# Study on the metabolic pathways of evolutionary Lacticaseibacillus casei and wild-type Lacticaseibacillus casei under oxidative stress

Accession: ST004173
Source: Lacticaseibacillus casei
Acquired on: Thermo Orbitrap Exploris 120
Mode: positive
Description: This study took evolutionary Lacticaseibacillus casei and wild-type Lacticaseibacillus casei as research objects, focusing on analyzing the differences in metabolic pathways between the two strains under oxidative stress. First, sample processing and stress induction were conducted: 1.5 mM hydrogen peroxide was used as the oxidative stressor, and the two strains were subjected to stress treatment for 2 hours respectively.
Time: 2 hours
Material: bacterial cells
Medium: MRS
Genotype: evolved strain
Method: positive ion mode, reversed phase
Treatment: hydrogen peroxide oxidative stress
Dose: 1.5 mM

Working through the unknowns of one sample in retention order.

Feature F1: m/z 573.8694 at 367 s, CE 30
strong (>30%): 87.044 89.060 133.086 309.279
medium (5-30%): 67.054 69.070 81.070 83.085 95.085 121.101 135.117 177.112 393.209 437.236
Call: By mass alone: 135.117 C10H15+, 133.086 C6H13O3+, 121.101 C9H13+, 95.085 C7H11+, 89.060 C4H9O2+, 87.044 C4H7O2+, 83.085 C6H11+, 81.070 C6H9+, 69.070 C5H9+, 67.054 C5H7+.

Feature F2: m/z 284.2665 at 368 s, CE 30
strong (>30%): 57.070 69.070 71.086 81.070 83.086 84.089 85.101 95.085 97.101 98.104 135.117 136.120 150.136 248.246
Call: Composition C18H35O2+; not identified further. The selected precursor is its M+1 isotope peak. Estimated probability 0.98.

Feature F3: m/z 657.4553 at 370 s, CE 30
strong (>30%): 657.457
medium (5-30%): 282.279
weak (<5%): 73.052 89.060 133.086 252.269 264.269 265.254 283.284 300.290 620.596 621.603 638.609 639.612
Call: Composition C34H66NaO10+; not identified further. This ion alone may not settle the call.

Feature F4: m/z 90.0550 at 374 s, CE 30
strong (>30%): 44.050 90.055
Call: C3H8NO2+; most likely C3H7NO2 as [M+H]+. No structure assigned. A better scan would help confirm this. Estimated probability 0.71. The spectrum may be mixed.
Peaks: 90.055 = C3H8NO2+ precursor; 44.050 = C2H6N+ (CH2O2 lost)
Candidates for C3H7NO2 [M+H]+, with the chance of each: 0.25 Alanine, CC(N)C(=O)O; 0.03 Sarcosine, CNCC(=O)O; 0.72 none of these

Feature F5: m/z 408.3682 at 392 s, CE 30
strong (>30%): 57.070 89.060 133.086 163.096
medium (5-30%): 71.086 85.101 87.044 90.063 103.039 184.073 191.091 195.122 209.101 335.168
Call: [M+NH4]+ of C22H46O5; a weak lead is 2-[2-[2-(2-tetradecoxyethoxy)ethoxy]ethoxy]ethanol, CCCCCCCCCCCCCCOCCOCCOCCOCCO or something close to it. Likely class: Organooxygen compounds. Estimated probability 0.53.
Peaks: 195.122 = C8H19O5+; 163.096 = C7H15O4+; 103.039 = C4H7O3+; 87.044 = C4H7O2+; 85.101 = C6H13+; 71.086 = C5H11+; 57.070 = C4H9+
Candidates for C22H46O5 [M+NH4]+, with the chance of each: 0.53 2-[2-[2-(2-tetradecoxyethoxy)ethoxy]ethoxy]ethanol, CCCCCCCCCCCCCCOCCOCCOCCOCCO; 0.47 none of these

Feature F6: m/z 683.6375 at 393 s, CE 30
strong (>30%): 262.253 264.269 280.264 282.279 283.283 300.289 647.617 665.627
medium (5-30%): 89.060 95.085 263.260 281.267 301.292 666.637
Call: Tentative composition C42H84NO5+. Likely class: Sphingolipids. The selected precursor is its M+1 isotope peak. Estimated probability 0.89.

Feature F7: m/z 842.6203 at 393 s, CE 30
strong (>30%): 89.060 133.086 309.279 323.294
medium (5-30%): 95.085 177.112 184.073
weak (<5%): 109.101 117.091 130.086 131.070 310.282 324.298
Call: By mass alone: 133.086 C6H13O3+, 95.085 C7H11+, 89.060 C4H9O2+.

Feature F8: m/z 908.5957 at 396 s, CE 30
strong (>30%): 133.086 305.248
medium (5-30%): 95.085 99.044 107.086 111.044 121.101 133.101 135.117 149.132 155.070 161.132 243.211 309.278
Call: By mass alone: 161.132 C12H17+, 155.070 C8H11O3+, 149.132 C11H17+, 135.117 C10H15+, 133.101 C10H13+, 133.086 C6H13O3+, 121.101 C9H13+, 111.044 C6H7O2+, 107.086 C8H11+, 99.044 C5H7O2+, 95.085 C7H11+.

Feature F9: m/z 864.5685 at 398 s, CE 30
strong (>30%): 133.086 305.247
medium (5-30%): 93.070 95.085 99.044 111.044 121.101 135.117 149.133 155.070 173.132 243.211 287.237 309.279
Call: By mass alone: 173.132 C13H17+, 155.070 C8H11O3+, 149.133 C11H17+, 135.117 C10H15+, 133.086 C6H13O3+, 121.101 C9H13+, 111.044 C6H7O2+, 99.044 C5H7O2+, 95.085 C7H11+, 93.070 C7H9+.

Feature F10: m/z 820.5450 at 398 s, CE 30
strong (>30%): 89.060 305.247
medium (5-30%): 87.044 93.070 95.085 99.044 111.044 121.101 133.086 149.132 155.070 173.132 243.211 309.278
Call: By mass alone: 173.132 C13H17+, 155.070 C8H11O3+, 149.132 C11H17+, 133.086 C6H13O3+, 121.101 C9H13+, 111.044 C6H7O2+, 99.044 C5H7O2+, 95.085 C7H11+, 93.070 C7H9+, 89.060 C4H9O2+, 87.044 C4H7O2+.

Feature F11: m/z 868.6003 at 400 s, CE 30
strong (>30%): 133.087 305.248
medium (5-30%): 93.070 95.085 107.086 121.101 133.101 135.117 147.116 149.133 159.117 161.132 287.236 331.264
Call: By mass alone: 161.132 C12H17+, 159.117 C12H15+, 149.133 C11H17+, 147.116 C11H15+, 135.117 C10H15+, 133.101 C10H13+, 121.101 C9H13+, 107.086 C8H11+, 95.085 C7H11+, 93.070 C7H9+.

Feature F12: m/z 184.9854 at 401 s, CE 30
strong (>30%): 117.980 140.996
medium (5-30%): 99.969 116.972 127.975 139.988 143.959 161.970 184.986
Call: Reads as inorganic or metal-containing ion. Estimated probability 0.80.

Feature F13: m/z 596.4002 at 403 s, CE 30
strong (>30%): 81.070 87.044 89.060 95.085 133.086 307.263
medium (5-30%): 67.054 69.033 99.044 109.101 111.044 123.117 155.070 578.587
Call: Ranked ion formulas (unconfirmed): C29H58NO11+ (92% of fragment height). If C29H58NO11+: fragments: 307.263 C20H35O2+, 155.070 C8H11O3+, 133.086 C6H13O3+, 123.117 C9H15+, 111.044 C6H7O2+, 109.101 C8H13+, 99.044 C5H7O2+, 95.085 C7H11+, 89.060 C4H9O2+, 87.044 C4H7O2+, 81.070 C6H9+, 69.033 C4H5O+, 67.054 C5H7+.

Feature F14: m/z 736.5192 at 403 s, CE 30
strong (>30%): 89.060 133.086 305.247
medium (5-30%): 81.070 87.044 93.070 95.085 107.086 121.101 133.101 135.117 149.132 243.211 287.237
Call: By mass alone: 149.132 C11H17+, 135.117 C10H15+, 133.101 C10H13+, 133.086 C6H13O3+, 121.101 C9H13+, 107.086 C8H11+, 95.085 C7H11+, 93.070 C7H9+, 89.060 C4H9O2+, 87.044 C4H7O2+, 81.070 C6H9+. Ranked ion formulas (unconfirmed): C38H74NO12+ (100% of fragment height).

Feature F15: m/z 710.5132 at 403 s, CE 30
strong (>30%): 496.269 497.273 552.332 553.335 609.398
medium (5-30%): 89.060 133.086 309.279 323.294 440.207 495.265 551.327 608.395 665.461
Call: By mass alone: 133.086 C6H13O3+, 89.060 C4H9O2+.

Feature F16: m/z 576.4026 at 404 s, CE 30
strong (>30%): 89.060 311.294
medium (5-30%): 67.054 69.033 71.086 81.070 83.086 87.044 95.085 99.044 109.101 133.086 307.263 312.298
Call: Ranked ion formulas (unconfirmed): C30H59NO7P+ (95% of fragment height). The first would be C30H58NO7P as [M+H]+. If C30H59NO7P+: fragment formulas: 311.294 C20H39O2+, 307.263 C20H35O2+, 109.101 C8H13+, 99.044 C5H7O2+, 95.085 C7H11+, 87.044 C4H7O2+, 83.086 C6H11+, 81.070 C6H9+, 71.086 C5H11+, 69.033 C4H5O+, 67.054 C5H7+. The spectrum may be mixed.

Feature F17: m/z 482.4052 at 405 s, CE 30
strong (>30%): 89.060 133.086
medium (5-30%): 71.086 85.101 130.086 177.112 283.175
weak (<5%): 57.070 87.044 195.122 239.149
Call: C25H56NO7+; most likely C25H52O7 as [M+NH4]+. No structure assigned. Likely class: Organooxygen compounds. Estimated probability 0.88.
Peaks: 283.175 = C12H27O7+ (C13H29N lost); 195.122 = C8H19O5+; 85.101 = C6H13+; 71.086 = C5H11+
Candidates for C25H52O7 [M+NH4]+, with the chance of each: 0.27 CCCCCCCCCCCCCOCCOCCOCCOCCOCCOCCO; 0.08 CCCCCCCCCCCC(C)OCCOCCOCCOCCOCCOCCO (in silico); 0.65 none of these

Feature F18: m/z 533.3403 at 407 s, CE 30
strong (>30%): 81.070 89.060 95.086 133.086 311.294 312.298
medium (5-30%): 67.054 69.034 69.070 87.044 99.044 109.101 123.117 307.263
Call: By mass alone: 133.086 C6H13O3+, 123.117 C9H15+, 109.101 C8H13+, 99.044 C5H7O2+, 95.086 C7H11+, 89.060 C4H9O2+, 87.044 C4H7O2+, 81.070 C6H9+, 69.070 C5H9+, 69.034 C4H5O+, 67.054 C5H7+. The spectrum may be mixed.

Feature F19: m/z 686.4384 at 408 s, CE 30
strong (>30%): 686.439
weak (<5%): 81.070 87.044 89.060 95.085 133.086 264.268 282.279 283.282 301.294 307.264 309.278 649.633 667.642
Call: By mass alone: 133.086 C6H13O3+, 95.085 C7H11+, 89.060 C4H9O2+, 87.044 C4H7O2+, 81.070 C6H9+.

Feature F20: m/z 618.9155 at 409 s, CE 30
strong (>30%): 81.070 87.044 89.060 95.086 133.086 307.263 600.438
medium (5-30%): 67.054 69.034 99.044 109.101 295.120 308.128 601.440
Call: By mass alone: 133.086 C6H13O3+, 109.101 C8H13+, 99.044 C5H7O2+, 95.086 C7H11+, 89.060 C4H9O2+, 87.044 C4H7O2+, 81.070 C6H9+, 69.034 C4H5O+, 67.054 C5H7+. The spectrum may be mixed.

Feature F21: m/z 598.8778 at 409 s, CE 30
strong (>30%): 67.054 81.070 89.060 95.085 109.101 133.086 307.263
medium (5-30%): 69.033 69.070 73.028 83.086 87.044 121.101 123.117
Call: By mass alone: 133.086 C6H13O3+, 123.117 C9H15+, 121.101 C9H13+, 109.101 C8H13+, 95.085 C7H11+, 89.060 C4H9O2+, 87.044 C4H7O2+, 83.086 C6H11+, 81.070 C6H9+, 73.028 C3H5O2+, 69.070 C5H9+, 69.033 C4H5O+, 67.054 C5H7+. The spectrum may be mixed.

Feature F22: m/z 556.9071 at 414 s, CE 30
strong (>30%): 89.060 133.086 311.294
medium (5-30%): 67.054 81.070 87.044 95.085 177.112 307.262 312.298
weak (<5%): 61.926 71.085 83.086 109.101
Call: By mass alone: 133.086 C6H13O3+, 95.085 C7H11+, 89.060 C4H9O2+, 87.044 C4H7O2+, 81.070 C6H9+, 67.054 C5H7+. The spectrum may be mixed.

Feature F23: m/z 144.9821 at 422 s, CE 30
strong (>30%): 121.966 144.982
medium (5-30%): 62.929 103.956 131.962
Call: Reads as inorganic or metal-containing ion. Estimated probability 0.80.

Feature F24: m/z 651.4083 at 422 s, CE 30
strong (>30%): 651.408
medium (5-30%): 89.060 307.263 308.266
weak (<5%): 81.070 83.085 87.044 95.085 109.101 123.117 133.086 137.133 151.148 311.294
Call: Tentative composition C32H55N6O8+. The call may need more than this one scan. Estimated probability 0.70.
Peaks: 651.408 = C32H55N6O8+ precursor; 311.294 = C20H39O2+; 308.266 = C13H34N5O3+; 307.263 = C20H35O2+; 151.148 = C11H19+; 137.133 = C10H17+; 123.117 = C9H15+; 109.101 = C8H13+; 95.085 = C7H11+; 87.044 = C4H7O2+; 83.085 = C6H11+; 81.070 = C6H9+

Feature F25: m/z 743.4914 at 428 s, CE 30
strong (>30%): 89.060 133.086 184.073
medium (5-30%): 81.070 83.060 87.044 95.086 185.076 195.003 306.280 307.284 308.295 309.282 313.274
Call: By mass alone: 133.086 C6H13O3+, 95.086 C7H11+, 89.060 C4H9O2+, 87.044 C4H7O2+, 83.060 C4H7N2+, 81.070 C6H9+.

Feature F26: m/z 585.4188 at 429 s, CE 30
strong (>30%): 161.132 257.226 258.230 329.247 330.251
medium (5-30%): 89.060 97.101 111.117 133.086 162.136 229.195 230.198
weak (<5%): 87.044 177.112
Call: Tentative composition C32H58NO8+. The selected precursor is its M+1 isotope peak.

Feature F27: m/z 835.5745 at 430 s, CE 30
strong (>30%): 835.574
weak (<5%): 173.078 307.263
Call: [M+Na]+ of C42H84O14; a weak lead is CCCCCCCCCCCCCCCCCC(=O)OCCOCCOCCOCCOCCOCCOCCOCCOCCOCCOCCOCCO or something close to it. Likely class: Fatty Acyls. This ion alone may not settle the call. Estimated probability 0.68.
Peaks: 835.574 = C42H84NaO14+ precursor; 307.263 = C20H35O2+; 173.078 = C6H14NaO4+

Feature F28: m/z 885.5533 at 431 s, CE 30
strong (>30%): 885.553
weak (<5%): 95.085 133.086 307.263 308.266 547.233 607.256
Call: By mass alone: 133.086 C6H13O3+, 95.085 C7H11+.

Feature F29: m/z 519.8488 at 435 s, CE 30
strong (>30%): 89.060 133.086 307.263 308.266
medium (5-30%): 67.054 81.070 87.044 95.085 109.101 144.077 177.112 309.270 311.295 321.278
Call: By mass alone: 133.086 C6H13O3+, 109.101 C8H13+, 95.085 C7H11+, 89.060 C4H9O2+, 87.044 C4H7O2+, 81.070 C6H9+, 67.054 C5H7+. The spectrum may be mixed.
